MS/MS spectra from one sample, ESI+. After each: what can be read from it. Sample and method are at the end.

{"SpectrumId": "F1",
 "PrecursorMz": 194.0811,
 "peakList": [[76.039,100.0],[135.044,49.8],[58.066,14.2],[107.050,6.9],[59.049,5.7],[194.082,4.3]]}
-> Peaks explained: 135.044 C8H7O2+, 107.050 C7H7O+, 76.039 C2H6NO2+, 59.049 C3H7O+, 58.066 C3H8N+. Likely Phenylacetylglycine, O=C(O)CNC(=O)Cc1ccccc1 (C10H11NO3, [M+H]+). It comes off at 3.9 min.
Possible structures for C10H11NO3 [M+H]+ (probability): Phenylacetylglycine, O=C(O)CNC(=O)Cc1ccccc1 (86%); not listed (14%)

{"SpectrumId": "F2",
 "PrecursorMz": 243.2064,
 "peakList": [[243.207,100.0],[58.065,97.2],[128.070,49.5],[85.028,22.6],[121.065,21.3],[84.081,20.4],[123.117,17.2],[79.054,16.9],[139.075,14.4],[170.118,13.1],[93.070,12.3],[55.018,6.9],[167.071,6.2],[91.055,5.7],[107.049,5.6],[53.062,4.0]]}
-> Best ion formula, uncertain: C13H27N2O2+. This spectrum alone may not be enough to confirm it. It comes off at 3.9 min.

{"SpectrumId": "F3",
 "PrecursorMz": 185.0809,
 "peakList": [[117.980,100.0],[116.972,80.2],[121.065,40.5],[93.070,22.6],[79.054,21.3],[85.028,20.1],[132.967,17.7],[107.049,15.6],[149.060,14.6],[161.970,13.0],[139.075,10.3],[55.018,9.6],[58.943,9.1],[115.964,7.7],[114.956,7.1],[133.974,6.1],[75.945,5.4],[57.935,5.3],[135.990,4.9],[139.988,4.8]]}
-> Composition C9H13O4+; not identified further. A better scan would help confirm this. Some main peaks are unassigned, so the spectrum may be mixed. It comes off at 3.7 min.

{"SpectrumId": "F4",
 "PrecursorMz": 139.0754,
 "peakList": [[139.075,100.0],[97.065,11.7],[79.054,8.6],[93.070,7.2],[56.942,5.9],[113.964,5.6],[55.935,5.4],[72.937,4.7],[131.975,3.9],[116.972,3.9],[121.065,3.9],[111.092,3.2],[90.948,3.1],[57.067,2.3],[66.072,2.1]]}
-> C8H11O2+; most likely C8H10O2 as [M+H]+. No structure assigned. It comes off at 3.8 min.

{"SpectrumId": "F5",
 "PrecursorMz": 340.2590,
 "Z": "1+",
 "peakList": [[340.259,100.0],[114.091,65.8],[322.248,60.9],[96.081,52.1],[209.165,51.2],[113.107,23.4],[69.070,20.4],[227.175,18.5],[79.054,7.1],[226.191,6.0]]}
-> Likely O=C1CCCCCNC(=O)CCCCCNC(=O)CCCCCN1 (C18H33N3O3, [M+H]+). It comes off at 3.9 min.
Possible structures for C18H33N3O3 [M+H]+ (probability): O=C1CCCCCNC(=O)CCCCCNC(=O)CCCCCN1 (75%); not listed (25%)

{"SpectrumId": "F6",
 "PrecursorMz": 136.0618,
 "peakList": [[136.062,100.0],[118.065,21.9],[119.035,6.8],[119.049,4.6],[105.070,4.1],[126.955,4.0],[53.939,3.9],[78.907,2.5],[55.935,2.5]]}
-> Composition C5H6N5+; not identified further. It comes off at 3.6 min.

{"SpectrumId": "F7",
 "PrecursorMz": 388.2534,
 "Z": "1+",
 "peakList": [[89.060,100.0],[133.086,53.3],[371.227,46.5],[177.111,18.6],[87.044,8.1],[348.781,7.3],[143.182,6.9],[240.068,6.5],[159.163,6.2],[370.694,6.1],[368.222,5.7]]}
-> Likely Octaethylene glycol, OCCOCCOCCOCCOCCOCCOCCOCCO (C16H34O9, [M+NH4]+). Class: Organooxygen compounds. It comes off at 3.9 min.
Possible structures for C16H34O9 [M+NH4]+ (probability): Octaethylene glycol, OCCOCCOCCOCCOCCOCCOCCOCCO (90%); not listed (10%)

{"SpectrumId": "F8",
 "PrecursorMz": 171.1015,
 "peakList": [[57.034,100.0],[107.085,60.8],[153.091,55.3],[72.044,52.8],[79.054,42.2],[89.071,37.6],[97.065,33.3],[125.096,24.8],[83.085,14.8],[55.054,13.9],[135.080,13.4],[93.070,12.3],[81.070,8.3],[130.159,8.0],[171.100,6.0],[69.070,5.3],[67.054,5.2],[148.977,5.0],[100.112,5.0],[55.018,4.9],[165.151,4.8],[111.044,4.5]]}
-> Assigned ions: 107.085 C8H11+, 57.034 C3H5O+. C9H15O3+; most likely C9H14O3 as [M+H]+. No structure assigned. It comes off at 3.6 min.
Possible structures for C9H14O3 [M+H]+ (probability): 5-(3-oxopentyl)oxolan-2-one, CCC(=O)CCC1CCC(=O)O1 (20%); not listed (80%)

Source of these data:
Source: Mus musculus
Mass spectrometer: Q Exactive
Study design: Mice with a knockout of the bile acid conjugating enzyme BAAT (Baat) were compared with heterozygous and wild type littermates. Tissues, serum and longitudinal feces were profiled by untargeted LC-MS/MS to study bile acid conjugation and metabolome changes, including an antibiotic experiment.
Extract: 70% methanol
Material: blood serum
Data set: BAAT knockout mouse metabolome
